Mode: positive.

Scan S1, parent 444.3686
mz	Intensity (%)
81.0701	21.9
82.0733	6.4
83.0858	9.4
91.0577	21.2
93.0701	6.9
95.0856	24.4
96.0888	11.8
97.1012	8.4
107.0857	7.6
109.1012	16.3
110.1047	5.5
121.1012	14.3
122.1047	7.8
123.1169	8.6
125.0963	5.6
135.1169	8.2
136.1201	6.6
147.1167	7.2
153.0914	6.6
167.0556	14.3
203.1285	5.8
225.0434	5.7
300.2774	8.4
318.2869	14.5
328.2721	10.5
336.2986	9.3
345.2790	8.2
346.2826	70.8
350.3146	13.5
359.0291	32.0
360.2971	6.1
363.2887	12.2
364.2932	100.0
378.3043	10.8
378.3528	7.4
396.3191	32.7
Best ion formula, uncertain: C25H50NO5+. Much of the strong signal is not assigned to this ion. It comes off at 681 s.

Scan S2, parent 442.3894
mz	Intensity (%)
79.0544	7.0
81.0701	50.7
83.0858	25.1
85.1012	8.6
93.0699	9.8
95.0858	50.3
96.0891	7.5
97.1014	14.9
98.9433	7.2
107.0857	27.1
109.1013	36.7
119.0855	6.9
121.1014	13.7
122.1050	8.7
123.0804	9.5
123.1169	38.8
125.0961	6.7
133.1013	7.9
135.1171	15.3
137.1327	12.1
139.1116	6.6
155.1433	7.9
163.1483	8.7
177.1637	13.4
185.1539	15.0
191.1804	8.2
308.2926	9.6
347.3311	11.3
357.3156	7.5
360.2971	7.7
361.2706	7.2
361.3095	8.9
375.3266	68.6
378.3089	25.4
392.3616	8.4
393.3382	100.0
Ion formula C26H52NO4+; adduct and structure open. Confidence 1.00. It comes off at 690 s.
Annotated peaks: 79.0544 C6H7+; 81.0701 C6H9+; 83.0858 C6H11+; 85.1012 C6H13+; 93.0699 C7H9+; 95.0858 C7H11+; 97.1014 C7H13+; 107.0857 C8H11+; 109.1013 C8H13+; 119.0855 C9H11+; 121.1014 C9H13+; 123.0804 C8H11O+; 123.1169 C9H15+; 125.0961 C8H13O+; 133.1013 C10H13+; 135.1171 C10H15+; 137.1327 C10H17+; 139.1116 C9H15O+; 155.1433 C10H19O+; 163.1483 C12H19+; 177.1637 C13H21+; 185.1539 C11H21O2+; 191.1804 C14H23+; 347.3311 C24H43O+; 357.3156 C25H41O+; 361.3095 C24H41O2+; 375.3266 C25H43O2+

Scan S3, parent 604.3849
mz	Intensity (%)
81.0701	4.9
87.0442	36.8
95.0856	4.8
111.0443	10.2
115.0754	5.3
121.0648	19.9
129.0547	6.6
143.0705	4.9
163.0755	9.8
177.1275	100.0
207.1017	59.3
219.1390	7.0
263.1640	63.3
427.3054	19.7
Likely Cc1cc(CCC(=O)OCCOCCOCCOC(=O)CCc2cc(C)c(O)c(C(C)(C)C)c2)cc(C(C)(C)C)c1O (C34H50O8, [M+NH4]+). Likely class: Benzene and substituted derivatives. Confidence 0.82. It comes off at 685 s.
Annotated peaks: 81.0701 C6H9+; 87.0442 C4H7O2+; 95.0856 C7H11+; 111.0443 C6H7O2+; 115.0754 C6H11O2+; 121.0648 C8H9O+; 129.0547 C6H9O3+; 143.0705 C7H11O3+; 163.0755 C10H11O2+; 177.1275 C12H17O+ (piece *Cc1cc(C)c(O)c(C(C)(C)C)c1); 207.1017 C12H15O3+; 219.1390 C14H19O2+ (piece *C(=O)CCc1cc(C)c(O)c(C(C)(C)C)c1); 263.1640 C16H23O3+ (piece *CCOC(=O)CCc1cc(C)c(O)c(C(C)(C)C)c1); 427.3054 C24H43O6+
Ranked candidates for C34H50O8 [M+NH4]+: Cc1cc(CCC(=O)OCCOCCOCCOC(=O)CCc2cc(C)c(O)c(C(C)(C)C)c2)cc(C(C)(C)C)c1O 82%; something else 18%

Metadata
Source given for the study: environmental samples
Instrument: Q Exactive
Material: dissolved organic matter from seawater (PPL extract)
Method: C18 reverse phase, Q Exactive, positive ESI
Extract: solid phase extraction (PPL), methanol
Study: Lab ETNP 2017 and 2018
